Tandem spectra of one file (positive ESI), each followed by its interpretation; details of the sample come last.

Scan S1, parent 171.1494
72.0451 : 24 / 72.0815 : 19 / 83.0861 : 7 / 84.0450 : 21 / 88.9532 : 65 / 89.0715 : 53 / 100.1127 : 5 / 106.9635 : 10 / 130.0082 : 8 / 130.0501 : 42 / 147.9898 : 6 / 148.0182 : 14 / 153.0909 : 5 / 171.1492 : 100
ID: Ion formula C9H19N2O+; adduct and structure open. Eluted at 8.9 min.

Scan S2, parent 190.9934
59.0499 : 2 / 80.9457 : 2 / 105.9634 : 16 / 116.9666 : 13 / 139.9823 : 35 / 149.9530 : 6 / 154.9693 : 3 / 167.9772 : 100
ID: Reads as inorganic or metal-containing ion. Eluted at 8.9 min.

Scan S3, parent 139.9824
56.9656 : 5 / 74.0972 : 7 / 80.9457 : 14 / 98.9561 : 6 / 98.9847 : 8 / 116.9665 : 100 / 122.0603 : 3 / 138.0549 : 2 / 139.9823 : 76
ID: Reads as inorganic or metal-containing ion. Eluted at 8.9 min.

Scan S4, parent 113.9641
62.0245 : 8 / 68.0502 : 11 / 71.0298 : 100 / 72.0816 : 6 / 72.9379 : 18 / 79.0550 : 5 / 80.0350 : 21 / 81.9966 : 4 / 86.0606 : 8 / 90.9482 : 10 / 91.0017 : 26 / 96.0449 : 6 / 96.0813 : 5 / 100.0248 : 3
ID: No confident formula. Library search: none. Eluted at 9.0 min.

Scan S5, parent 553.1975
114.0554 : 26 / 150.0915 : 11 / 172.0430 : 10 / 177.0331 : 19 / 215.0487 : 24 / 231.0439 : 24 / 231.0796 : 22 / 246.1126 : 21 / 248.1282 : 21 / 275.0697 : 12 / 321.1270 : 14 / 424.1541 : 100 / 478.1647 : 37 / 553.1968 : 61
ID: Mass differences fit C2H5NO2 to 478.1647, C5H7NO3 to 424.1541. Small ions: 150.0915 C9H12NO+, 114.0554 C5H8NO2+. Formula candidates: C24H33N4O9S+ 0.26. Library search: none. Eluted at 9.0 min.

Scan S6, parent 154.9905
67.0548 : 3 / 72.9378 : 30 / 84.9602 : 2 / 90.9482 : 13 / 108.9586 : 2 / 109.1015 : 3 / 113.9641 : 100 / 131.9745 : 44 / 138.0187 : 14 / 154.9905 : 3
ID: Reads as inorganic or metal-containing ion. Eluted at 9.0 min.

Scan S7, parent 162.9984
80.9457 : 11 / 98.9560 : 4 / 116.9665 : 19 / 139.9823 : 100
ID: Reads as inorganic or metal-containing ion. Eluted at 9.0 min.

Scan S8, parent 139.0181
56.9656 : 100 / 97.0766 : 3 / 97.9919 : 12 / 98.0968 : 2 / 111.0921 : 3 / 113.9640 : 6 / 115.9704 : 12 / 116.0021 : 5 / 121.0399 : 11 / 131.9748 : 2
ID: Reads as calcium adduct ion (CaC4H7N2O+). A better scan would help confirm this. Eluted at 9.0 min.

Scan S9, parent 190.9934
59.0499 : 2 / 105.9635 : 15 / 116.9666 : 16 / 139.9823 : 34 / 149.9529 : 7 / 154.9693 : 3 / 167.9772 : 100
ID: Reads as inorganic or metal-containing ion. Eluted at 9.0 min.

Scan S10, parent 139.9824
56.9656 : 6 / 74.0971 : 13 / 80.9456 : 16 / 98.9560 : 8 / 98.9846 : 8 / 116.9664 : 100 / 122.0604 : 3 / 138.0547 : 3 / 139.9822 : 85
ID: Reads as inorganic or metal-containing ion. Eluted at 9.1 min.

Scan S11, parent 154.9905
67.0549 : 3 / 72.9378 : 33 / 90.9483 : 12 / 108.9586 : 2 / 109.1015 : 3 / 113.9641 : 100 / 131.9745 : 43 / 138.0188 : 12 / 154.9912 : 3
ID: Reads as inorganic or metal-containing ion. Eluted at 9.1 min.

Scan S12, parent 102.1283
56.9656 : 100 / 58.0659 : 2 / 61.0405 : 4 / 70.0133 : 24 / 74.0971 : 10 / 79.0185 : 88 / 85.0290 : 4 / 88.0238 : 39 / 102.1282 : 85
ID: Ion formula probably C6H16N+. This spectrum alone may not be enough to confirm it. Much of the strong signal is not assigned to this ion. Eluted at 9.1 min.

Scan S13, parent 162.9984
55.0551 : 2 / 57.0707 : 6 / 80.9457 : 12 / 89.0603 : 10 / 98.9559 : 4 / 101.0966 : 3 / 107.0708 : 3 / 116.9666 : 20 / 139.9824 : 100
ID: Reads as inorganic or metal-containing ion. Eluted at 9.1 min.

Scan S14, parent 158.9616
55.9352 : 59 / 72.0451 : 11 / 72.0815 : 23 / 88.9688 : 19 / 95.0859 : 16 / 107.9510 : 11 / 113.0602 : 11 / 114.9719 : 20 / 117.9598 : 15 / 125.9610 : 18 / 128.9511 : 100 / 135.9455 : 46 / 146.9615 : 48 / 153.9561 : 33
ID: Reads as inorganic or metal-containing ion. Eluted at 9.1 min.

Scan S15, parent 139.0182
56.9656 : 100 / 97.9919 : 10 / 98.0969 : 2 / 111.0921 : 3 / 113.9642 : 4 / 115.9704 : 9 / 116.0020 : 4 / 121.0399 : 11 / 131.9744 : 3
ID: Reads as calcium adduct ion (CaC4H7N2O+). A better scan would help confirm this. Eluted at 9.1 min.

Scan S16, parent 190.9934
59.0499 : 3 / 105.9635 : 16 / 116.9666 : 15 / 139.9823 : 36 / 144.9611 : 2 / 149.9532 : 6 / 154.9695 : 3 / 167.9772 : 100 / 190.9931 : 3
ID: Reads as inorganic or metal-containing ion. Eluted at 9.1 min.

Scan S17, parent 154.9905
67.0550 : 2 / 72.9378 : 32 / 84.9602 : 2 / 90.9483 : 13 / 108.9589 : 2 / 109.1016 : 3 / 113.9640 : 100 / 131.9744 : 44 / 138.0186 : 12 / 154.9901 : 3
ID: Reads as inorganic or metal-containing ion. Eluted at 9.2 min.

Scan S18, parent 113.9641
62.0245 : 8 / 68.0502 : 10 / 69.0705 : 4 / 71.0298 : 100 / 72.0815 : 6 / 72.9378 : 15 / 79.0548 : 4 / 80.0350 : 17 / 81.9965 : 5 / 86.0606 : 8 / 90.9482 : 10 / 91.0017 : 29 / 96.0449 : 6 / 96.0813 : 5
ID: No confident formula. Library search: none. Eluted at 9.2 min.

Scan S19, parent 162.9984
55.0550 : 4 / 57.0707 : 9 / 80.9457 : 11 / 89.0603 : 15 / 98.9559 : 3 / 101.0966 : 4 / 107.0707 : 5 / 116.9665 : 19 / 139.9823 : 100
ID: Reads as inorganic or metal-containing ion. Eluted at 9.2 min.

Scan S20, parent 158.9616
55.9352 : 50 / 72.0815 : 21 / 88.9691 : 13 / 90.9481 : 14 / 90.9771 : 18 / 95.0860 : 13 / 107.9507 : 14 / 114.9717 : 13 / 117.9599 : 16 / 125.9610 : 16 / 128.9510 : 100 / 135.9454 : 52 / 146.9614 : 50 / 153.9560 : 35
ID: Reads as inorganic or metal-containing ion. Eluted at 9.2 min.

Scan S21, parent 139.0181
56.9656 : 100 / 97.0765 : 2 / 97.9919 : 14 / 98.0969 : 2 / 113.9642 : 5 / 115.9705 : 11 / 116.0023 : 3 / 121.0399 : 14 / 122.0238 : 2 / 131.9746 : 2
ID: Reads as calcium adduct ion (CaC4H7N2O+). Eluted at 9.2 min.

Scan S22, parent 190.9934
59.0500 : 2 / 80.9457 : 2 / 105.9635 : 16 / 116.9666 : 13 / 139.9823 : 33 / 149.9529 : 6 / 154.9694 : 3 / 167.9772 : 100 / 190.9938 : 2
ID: Reads as inorganic or metal-containing ion. Eluted at 9.2 min.

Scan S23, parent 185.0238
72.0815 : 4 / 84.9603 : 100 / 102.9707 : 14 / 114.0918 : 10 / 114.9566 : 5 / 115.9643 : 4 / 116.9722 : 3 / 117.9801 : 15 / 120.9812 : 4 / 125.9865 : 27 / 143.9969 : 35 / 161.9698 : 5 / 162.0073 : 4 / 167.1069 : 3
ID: Reads as inorganic or metal-containing ion. Eluted at 9.2 min.

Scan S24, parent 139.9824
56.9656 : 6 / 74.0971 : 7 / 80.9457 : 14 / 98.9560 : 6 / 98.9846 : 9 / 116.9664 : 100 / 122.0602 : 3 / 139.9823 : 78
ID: Reads as inorganic or metal-containing ion. Eluted at 9.3 min.

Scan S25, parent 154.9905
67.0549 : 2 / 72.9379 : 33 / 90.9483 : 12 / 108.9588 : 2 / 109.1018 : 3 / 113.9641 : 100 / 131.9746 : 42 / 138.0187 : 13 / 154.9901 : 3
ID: Reads as inorganic or metal-containing ion. Eluted at 9.3 min.

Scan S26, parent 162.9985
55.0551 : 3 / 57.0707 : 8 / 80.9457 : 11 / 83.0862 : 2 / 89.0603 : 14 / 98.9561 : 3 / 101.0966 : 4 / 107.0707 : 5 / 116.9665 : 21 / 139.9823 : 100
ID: Reads as inorganic or metal-containing ion. Eluted at 9.3 min.

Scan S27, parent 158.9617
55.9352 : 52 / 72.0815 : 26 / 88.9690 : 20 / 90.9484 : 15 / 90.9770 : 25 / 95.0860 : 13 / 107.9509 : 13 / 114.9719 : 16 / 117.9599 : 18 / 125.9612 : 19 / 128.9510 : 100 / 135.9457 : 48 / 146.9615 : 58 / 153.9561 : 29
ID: Reads as inorganic or metal-containing ion. Eluted at 9.3 min.

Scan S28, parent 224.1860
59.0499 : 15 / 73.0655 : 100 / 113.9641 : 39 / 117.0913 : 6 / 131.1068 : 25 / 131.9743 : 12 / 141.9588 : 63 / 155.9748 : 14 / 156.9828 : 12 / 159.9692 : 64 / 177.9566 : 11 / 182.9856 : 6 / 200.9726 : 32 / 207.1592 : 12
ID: Ion C10H26NO4+, likely [M+NH4]+ of C10H22O4; structure open. Much of the strong signal is not assigned to this ion. Eluted at 9.3 min.

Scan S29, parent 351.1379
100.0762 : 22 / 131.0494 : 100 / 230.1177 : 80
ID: Formula candidates: C17H23N2O4S+ 0.70. The first would be C17H22N2O4S as [M+H]+. If C17H23N2O4S+: fragments: 230.1177 C14H16NO2+, 131.0494 C9H7O+, 100.0762 C5H10NO+. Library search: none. Eluted at 9.3 min.

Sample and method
Species: Piper methysticum
Mass spectrometer: Q Exactive
Run details: strain: Issa; material: leaf
Data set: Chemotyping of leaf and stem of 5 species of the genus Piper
